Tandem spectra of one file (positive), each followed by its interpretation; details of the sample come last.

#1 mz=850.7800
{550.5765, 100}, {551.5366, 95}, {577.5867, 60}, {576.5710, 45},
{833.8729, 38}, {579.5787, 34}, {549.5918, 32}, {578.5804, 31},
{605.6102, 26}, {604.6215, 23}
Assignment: Ion formula probably C53H102NO6+. The selected precursor is its M+2 isotope peak. Eluted at 27.7 min.

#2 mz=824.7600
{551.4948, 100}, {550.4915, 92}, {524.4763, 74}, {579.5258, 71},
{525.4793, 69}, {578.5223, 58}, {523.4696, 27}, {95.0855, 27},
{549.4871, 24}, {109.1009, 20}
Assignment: Ion formula probably C51H100NO6+. The selected precursor is its M+2 isotope peak. Eluted at 27.8 min.

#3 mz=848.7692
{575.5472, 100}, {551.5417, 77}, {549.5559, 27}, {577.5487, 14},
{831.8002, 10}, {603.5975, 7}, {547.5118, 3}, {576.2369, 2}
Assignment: Ion formula C53H102NO6+; adduct and structure open. A better scan would help confirm this. Eluted at 27.9 min.

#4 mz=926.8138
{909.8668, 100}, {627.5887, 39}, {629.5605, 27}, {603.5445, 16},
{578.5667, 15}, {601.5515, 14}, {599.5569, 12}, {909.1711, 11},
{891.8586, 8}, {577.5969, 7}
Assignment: Ion formula C59H108NO6+; adduct and structure open. A better scan would help confirm this. Eluted at 27.9 min.

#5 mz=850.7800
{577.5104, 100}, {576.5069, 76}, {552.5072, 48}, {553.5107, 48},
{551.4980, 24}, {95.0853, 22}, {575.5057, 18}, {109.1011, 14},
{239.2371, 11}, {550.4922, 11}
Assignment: Ion formula probably C53H102NO6+. The selected precursor is its M+2 isotope peak. Eluted at 27.9 min.

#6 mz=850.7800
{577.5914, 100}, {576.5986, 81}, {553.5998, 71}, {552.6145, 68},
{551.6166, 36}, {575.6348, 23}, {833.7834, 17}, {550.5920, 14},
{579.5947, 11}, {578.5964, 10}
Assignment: Ion formula probably C53H102NO6+. The selected precursor is its M+2 isotope peak. Eluted at 27.9 min.

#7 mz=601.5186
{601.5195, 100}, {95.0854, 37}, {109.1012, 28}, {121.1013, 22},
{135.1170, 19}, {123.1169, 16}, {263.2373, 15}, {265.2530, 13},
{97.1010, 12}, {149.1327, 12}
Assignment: Ion formula probably C39H69O4+. Confidence 0.85. Eluted at 28.0 min.
Annotated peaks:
  601.5195: C39H69O4+ (precursor)
  265.2530: C18H33O+
  263.2373: C18H31O+
  149.1327: C11H17+
  135.1170: C10H15+
  123.1169: C9H15+
  121.1013: C9H13+
  109.1012: C8H13+
  97.1010: C7H13+
  95.0854: C7H11+

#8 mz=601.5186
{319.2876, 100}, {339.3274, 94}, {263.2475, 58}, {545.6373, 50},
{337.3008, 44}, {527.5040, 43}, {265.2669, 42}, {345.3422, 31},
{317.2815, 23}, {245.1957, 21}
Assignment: Ion formula probably C39H69O4+. Eluted at 28.0 min.

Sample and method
MS platform: LTQ Velos ETD
Sample: run type: pooled QC; method: LC-MS/MS lipidomics, positive mode
Project: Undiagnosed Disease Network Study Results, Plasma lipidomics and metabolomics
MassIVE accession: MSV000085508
